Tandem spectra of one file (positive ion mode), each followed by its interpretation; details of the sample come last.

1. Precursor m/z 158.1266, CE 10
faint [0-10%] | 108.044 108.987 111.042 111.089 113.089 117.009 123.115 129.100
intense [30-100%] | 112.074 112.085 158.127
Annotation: Mass differences fit C2H6O to 112.085. The spectrum may be mixed. Eluted at 1.8 min.

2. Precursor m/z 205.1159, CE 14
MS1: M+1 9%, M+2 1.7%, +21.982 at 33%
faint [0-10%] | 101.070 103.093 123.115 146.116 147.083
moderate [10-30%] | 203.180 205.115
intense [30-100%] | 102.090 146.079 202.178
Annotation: By mass alone: 146.079 C6H12NO3+, 101.070 C4H9N2O+. Eluted at 1.9 min.

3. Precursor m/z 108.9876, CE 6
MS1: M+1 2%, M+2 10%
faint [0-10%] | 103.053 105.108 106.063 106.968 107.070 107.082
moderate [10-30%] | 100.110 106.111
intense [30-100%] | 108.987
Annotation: No annotation. Eluted at 1.9 min.

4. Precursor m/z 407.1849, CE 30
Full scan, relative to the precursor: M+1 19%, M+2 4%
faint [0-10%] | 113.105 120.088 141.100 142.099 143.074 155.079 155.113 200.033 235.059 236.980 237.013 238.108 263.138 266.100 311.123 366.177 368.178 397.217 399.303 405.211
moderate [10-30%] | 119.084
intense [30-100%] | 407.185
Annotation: No annotation. Eluted at 1.9 min.

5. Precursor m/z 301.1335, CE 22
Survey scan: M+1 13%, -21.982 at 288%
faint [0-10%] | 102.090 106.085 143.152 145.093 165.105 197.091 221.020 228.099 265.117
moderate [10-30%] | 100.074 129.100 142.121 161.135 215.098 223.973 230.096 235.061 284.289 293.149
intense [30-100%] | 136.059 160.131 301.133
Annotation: By mass alone: 143.152 C8H19N2+, 106.085 C4H12NO2+. Eluted at 1.9 min.

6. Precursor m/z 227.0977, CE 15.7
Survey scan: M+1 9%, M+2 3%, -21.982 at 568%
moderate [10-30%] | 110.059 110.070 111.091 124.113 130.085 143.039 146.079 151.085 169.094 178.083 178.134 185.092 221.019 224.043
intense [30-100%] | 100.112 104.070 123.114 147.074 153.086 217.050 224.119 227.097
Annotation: By mass alone: 146.079 C6H12NO3+, 111.091 C6H11N2+, 104.070 C4H10NO2+, 100.112 C6H14N+. Eluted at 2.1 min.

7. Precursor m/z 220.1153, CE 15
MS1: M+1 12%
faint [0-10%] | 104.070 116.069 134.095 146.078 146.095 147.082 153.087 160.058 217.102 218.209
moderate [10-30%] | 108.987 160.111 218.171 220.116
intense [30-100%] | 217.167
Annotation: By mass alone: 160.111 C11H14N+, 146.095 C10H12N+, 134.095 C9H12N+, 116.069 C5H10NO2+, 104.070 C4H10NO2+. Eluted at 2.1 min.

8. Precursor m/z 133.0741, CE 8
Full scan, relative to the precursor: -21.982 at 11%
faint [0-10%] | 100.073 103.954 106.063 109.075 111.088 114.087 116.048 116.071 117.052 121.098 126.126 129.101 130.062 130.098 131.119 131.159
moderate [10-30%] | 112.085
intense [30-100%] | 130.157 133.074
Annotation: Mass differences fit NH3 to 116.048. By mass alone: 116.048 C8H6N+. Eluted at 2.2 min.

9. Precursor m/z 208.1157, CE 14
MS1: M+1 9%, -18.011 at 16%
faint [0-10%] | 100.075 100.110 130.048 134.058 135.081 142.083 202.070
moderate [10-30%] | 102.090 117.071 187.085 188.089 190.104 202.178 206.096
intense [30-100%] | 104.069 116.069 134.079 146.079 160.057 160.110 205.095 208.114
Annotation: Mass differences fit H2O to 190.104. By mass alone: 146.079 C6H12NO3+, 134.079 C5H12NO3+, 116.069 C5H10NO2+, 104.069 C4H10NO2+, 100.110 C6H14N+. Eluted at 2.2 min.

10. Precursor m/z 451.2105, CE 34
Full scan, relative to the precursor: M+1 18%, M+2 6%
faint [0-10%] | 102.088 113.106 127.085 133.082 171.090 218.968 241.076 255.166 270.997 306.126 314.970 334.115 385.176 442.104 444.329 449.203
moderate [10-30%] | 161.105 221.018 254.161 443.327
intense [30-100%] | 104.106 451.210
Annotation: By mass alone: 171.090 C11H11N2+, 113.106 C6H13N2+, 104.106 C5H14NO+. Commonly read as 104.106 (choline), though other structures fit. Eluted at 2.3 min.

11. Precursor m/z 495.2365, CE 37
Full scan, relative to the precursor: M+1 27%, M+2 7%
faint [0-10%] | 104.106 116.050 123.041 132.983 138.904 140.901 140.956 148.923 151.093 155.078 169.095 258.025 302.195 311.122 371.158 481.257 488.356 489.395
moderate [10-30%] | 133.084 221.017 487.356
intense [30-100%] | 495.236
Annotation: By mass alone: 104.106 C5H14NO+. Commonly read as 104.106 (choline), though other structures fit. Eluted at 2.3 min.

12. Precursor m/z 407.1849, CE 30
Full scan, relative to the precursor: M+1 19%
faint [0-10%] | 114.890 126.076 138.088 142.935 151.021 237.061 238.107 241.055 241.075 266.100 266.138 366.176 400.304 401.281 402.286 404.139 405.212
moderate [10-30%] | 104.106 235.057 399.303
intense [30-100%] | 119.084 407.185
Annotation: By mass alone: 119.084 C9H11+, 104.106 C5H14NO+. Commonly read as 104.106 (choline), though other structures fit. Eluted at 2.3 min.

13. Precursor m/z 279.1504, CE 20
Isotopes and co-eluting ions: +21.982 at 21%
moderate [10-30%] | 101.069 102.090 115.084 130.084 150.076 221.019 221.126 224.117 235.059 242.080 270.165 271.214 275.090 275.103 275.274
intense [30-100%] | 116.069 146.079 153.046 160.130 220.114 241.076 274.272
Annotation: Not annotated. Eluted at 2.3 min.

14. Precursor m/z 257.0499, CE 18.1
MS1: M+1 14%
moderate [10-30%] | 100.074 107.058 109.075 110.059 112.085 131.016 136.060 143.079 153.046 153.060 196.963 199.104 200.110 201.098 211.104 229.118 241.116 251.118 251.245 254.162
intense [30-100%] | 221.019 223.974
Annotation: Unknown. Eluted at 2.3 min.

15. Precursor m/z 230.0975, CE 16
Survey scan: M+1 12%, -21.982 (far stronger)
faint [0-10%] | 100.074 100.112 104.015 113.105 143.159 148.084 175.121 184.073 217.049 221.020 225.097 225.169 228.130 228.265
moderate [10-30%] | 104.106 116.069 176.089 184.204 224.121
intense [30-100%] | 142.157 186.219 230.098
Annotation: By mass alone: 116.069 C5H10NO2+, 104.106 C5H14NO+, 100.112 C6H14N+. Commonly read as 104.106 (choline), though other structures fit. Eluted at 2.4 min.

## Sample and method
Sample origin: Homo sapiens
Acquired on: Agilent 6550 QTOF
Method: HILIC positive mode
Material: follicular fluid
Run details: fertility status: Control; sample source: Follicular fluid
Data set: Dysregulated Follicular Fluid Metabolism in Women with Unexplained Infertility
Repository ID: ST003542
